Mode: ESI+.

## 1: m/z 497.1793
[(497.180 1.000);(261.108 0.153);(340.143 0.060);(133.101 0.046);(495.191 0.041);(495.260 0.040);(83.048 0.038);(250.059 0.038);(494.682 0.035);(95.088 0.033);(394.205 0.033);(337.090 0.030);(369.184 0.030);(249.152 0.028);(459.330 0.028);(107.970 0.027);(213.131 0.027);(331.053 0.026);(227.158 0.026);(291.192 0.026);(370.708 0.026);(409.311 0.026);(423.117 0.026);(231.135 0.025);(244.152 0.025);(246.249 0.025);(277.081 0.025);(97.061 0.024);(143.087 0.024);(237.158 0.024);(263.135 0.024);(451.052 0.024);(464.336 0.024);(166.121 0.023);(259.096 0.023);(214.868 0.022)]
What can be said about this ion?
Best ion formula, uncertain: C25H30NaO9+. This scan alone may not settle the call. Observed at 4.8 min.

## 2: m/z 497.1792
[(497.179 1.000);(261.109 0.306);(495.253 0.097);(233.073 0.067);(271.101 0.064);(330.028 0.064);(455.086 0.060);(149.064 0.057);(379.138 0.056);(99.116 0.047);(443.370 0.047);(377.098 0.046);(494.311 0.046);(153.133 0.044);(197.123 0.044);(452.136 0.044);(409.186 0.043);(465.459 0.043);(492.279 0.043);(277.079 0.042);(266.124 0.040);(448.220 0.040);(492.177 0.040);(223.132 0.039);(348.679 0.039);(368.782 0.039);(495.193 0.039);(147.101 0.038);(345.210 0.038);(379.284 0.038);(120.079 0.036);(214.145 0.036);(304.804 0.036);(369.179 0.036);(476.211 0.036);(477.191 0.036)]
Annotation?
By mass alone: 99.116 C7H15+. Formula: undetermined. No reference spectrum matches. Observed at 4.9 min.

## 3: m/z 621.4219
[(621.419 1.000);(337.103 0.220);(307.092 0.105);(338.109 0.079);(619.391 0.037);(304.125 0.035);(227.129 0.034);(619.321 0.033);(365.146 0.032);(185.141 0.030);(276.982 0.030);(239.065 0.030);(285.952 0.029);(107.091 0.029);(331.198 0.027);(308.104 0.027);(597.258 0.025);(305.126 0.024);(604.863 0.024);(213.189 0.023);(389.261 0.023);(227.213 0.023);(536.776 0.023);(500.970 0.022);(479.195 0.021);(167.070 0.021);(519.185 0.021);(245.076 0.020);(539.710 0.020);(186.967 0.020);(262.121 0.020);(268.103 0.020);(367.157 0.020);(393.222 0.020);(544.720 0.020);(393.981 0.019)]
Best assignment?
Best ion formula, uncertain: C30H62NaO11+. This ion alone may not settle the call. Observed at 4.9 min.

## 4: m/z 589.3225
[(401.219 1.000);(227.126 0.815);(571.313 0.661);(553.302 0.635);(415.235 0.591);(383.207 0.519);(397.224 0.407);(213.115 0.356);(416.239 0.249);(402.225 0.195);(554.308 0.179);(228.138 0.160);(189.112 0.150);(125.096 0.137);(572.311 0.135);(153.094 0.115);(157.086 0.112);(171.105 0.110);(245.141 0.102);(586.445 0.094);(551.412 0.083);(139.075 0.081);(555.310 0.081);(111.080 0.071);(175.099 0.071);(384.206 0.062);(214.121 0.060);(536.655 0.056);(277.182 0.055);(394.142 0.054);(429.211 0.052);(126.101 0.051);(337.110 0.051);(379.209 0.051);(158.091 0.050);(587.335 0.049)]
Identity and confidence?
Composition C29H49O12+; not identified further. Observed at 4.9 min.

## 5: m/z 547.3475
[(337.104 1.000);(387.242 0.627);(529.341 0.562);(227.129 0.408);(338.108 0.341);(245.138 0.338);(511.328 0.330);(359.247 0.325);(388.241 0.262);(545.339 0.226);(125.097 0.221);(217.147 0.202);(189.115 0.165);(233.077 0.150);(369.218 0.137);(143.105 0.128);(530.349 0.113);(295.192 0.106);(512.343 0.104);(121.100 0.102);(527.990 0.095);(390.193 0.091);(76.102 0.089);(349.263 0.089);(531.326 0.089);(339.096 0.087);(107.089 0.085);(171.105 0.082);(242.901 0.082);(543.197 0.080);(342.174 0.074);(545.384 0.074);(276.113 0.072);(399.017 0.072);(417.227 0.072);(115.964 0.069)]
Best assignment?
Best ion formula, uncertain: C28H51O10+. This scan alone may not settle the call. Much of the strong signal is not assigned to this ion. Observed at 4.9 min.

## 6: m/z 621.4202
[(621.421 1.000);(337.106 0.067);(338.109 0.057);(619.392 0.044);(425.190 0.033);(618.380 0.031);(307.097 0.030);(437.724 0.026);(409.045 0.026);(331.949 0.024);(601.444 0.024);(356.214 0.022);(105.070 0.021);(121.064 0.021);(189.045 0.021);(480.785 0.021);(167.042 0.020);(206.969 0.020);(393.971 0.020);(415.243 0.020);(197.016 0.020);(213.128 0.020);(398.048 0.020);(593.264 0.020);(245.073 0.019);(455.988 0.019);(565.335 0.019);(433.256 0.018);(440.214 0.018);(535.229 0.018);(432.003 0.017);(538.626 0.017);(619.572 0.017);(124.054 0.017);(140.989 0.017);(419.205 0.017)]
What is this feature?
Best ion formula, uncertain: C30H62NaO11+. This ion alone may not settle the call. Observed at 4.9 min.

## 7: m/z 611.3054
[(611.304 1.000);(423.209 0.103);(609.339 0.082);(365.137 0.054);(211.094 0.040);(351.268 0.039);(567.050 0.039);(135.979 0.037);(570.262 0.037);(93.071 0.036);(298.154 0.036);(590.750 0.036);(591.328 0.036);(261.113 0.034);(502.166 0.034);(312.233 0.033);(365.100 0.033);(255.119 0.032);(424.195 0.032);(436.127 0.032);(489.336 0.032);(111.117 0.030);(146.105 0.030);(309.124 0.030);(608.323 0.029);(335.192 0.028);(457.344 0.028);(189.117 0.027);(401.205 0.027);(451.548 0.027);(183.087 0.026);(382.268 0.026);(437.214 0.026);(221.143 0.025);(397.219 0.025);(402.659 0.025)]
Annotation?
Composition C29H48NaO12+; not identified further. This scan alone may not settle the call. Observed at 4.9 min.

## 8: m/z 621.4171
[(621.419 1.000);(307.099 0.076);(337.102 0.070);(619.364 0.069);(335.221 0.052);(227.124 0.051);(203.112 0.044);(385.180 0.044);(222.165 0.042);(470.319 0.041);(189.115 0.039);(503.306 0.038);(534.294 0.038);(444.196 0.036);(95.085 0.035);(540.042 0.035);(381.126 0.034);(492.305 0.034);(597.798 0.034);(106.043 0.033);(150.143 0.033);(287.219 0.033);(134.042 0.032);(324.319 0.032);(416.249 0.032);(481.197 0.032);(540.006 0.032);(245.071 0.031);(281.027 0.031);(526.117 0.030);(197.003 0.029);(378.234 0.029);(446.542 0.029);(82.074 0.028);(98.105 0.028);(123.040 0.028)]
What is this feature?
Composition C30H62NaO11+; not identified further. This ion alone may not settle the call. Observed at 4.9 min.

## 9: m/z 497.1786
[(497.179 1.000) "precursor";(381.095 0.104) "C19H18NaO7+ loss of C6H12O2";(233.078 0.100) "C11H14NaO4+";(382.097 0.024);(234.084 0.021);(261.108 0.018) "C13H18NaO4+";(149.061 0.013);(257.072 0.007);(305.099 0.007) "C14H18NaO6+ loss of C11H12O3";(495.172 0.007);(88.932 0.006);(232.986 0.006);(413.269 0.006);(111.098 0.005);(494.309 0.005);(133.092 0.005);(151.042 0.005);(293.205 0.005);(336.216 0.005);(456.167 0.005);(227.175 0.005);(461.280 0.005)]
What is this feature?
Best ion formula, uncertain: C25H30NaO9+. This scan alone may not settle the call. Observed at 5.0 min.

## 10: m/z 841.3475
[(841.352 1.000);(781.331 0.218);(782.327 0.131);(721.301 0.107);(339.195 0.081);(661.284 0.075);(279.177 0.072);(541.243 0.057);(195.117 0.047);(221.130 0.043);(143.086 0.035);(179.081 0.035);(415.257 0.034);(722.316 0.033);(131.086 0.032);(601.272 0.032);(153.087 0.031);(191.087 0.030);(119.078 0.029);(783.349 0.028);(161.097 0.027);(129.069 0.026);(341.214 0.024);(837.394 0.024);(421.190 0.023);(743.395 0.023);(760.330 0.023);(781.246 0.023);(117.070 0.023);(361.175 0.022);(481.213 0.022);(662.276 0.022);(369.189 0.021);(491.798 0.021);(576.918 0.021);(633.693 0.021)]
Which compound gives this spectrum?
Precursor loses C6H12O6 to 661.284. By mass alone: 131.086 C10H11+, 129.069 C10H9+, 117.070 C9H9+. Formula: undetermined. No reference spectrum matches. Observed at 5.0 min.

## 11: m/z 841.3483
[(841.350 1.000) "precursor";(781.325 0.234) "C36H54NaO17+ loss of C2H4O2";(721.303 0.152);(279.175 0.081) "C20H23O+";(541.247 0.066);(782.339 0.065);(722.306 0.063);(601.264 0.043);(187.111 0.042) "C13H15O+";(280.187 0.038);(339.196 0.038) "C22H27O3+";(464.802 0.036);(128.065 0.029);(235.152 0.029);(625.356 0.029);(123.091 0.029);(249.160 0.028);(221.134 0.027);(239.137 0.027);(781.199 0.027);(360.847 0.025);(157.100 0.024) "C12H13+";(233.131 0.024);(662.280 0.024) "C30H46O16+•";(779.425 0.024);(784.320 0.024);(207.142 0.023);(388.246 0.023);(143.089 0.023);(236.155 0.022);(83.047 0.022) "C3H8NaO+";(130.073 0.022);(298.992 0.022);(302.127 0.022);(309.255 0.022);(252.169 0.021)]
What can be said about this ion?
Best ion formula, uncertain: C38H58NaO19+. This scan alone may not settle the call. Observed at 5.0 min.

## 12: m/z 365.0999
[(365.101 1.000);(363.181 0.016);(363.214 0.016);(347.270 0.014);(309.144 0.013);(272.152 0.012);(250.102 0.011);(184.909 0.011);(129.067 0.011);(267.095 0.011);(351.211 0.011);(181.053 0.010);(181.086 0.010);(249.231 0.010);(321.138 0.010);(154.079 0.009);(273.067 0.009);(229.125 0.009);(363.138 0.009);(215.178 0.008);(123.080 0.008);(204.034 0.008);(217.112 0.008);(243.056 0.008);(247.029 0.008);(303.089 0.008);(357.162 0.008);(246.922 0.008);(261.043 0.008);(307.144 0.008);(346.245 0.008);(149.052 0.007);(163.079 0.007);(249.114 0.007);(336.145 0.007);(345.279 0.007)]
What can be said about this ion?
Best ion formula, uncertain: C19H18NaO6+. This scan alone may not settle the call. Observed at 5.0 min.

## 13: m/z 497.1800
[(497.180 1.000) "precursor";(277.067 0.108) "C12H14NaO6+";(381.095 0.048) "C19H18NaO7+ loss of C6H12O2";(233.081 0.047) "C13H13O4+";(261.113 0.034) "C15H17O4+";(129.051 0.034) "C4H10NaO3+";(319.103 0.013) "C13H19O9+ loss of C12H11Na";(169.065 0.012) "C12H9O+";(249.192 0.011);(231.066 0.011) "C13H11O4+";(375.153 0.011);(382.103 0.011);(345.217 0.010);(463.362 0.010);(480.272 0.010);(409.120 0.010);(278.081 0.010);(278.057 0.010);(348.671 0.010);(367.989 0.010);(277.035 0.009) "C13H9O7+";(353.987 0.009);(461.171 0.009);(247.966 0.008);(317.261 0.008);(331.058 0.008);(258.286 0.008);(163.078 0.008);(185.176 0.008);(261.931 0.008);(149.054 0.008);(449.931 0.008);(495.255 0.008);(495.374 0.008);(89.047 0.007);(390.099 0.007)]
Identity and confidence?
Best ion formula, uncertain: C25H30NaO9+. This scan alone may not settle the call. Observed at 5.0 min.

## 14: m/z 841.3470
[(841.346 1.000) "precursor";(781.321 0.195) "C36H54NaO17+ loss of C2H4O2";(782.333 0.066);(221.129 0.062);(721.307 0.049);(279.178 0.049) "C13H27O6+";(339.196 0.045) "C22H27O3+";(145.102 0.038);(601.256 0.038) "C21H45O19+";(205.118 0.037);(661.274 0.035);(141.074 0.034);(167.084 0.034) "C13H11+";(129.070 0.028) "C10H9+";(169.092 0.028);(783.321 0.027);(525.331 0.026);(481.221 0.026) "C26H34NaO7+";(601.191 0.026) "C21H38NaO18+";(155.089 0.025);(193.102 0.025) "C15H13+";(173.090 0.024);(239.148 0.024) "C10H23O6+";(482.229 0.024) "C26H35NaO7+•";(180.093 0.023) "C14H12+•";(838.449 0.023);(101.072 0.022);(209.118 0.022);(625.136 0.022) "C25H30NaO17+";(662.279 0.022) "C30H46O16+•";(121.070 0.021);(147.083 0.021);(399.225 0.020);(411.177 0.020);(723.313 0.020);(151.040 0.020)]
Which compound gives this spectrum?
Best ion formula, uncertain: C38H58NaO19+. This scan alone may not settle the call. Observed at 5.0 min.

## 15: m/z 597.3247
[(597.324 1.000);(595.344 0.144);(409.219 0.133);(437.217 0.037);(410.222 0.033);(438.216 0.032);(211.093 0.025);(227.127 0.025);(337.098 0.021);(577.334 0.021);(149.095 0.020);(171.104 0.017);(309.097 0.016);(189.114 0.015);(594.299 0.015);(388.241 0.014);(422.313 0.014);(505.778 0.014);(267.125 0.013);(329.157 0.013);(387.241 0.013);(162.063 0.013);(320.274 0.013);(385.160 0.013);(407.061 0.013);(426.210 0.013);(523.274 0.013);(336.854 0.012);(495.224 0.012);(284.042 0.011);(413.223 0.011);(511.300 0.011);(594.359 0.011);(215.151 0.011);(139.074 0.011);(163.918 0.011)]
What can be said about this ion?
Composition C29H50NaO11+; not identified further. This scan alone may not settle the call. Observed at 5.0 min.

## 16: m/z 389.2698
[(371.257 1.000) "C24H35O3+ loss of H2O";(325.253 0.366) "C23H33O+ loss of CH2O2 + H2O";(353.247 0.206) "C24H33O2+ loss of 2 H2O";(147.117 0.171) "C11H15+";(326.254 0.170);(372.262 0.148);(213.168 0.102);(199.151 0.097);(197.132 0.096) "C15H17+ loss of C9H20O4";(373.270 0.093);(389.266 0.072) "precursor";(145.103 0.058);(157.099 0.056);(214.164 0.054);(354.255 0.053);(241.157 0.047) "C17H21O+ loss of C7H16O3";(267.215 0.047);(245.151 0.047);(161.131 0.046);(171.119 0.045);(198.137 0.045);(119.087 0.044);(335.239 0.043);(165.127 0.042) "C11H17O+";(307.244 0.042);(201.172 0.042)]
Identity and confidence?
Composition C24H37O4+; not identified further. This scan alone may not settle the call. Observed at 5.0 min.
Candidates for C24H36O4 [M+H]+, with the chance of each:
  28% 3,12-Diketocholanic acid, CC(CCC(=O)O)C1CCC2C3CCC4CC(=O)CCC4(C)C3CC(=O)C12C
  72% none of these

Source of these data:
Organism: Homo sapiens
MS platform: maXis
Preparation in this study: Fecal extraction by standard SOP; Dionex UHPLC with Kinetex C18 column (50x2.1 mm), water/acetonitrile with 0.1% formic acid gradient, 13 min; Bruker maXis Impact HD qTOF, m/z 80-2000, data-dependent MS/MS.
Run details: material: feces
Study: Danone fermentation study
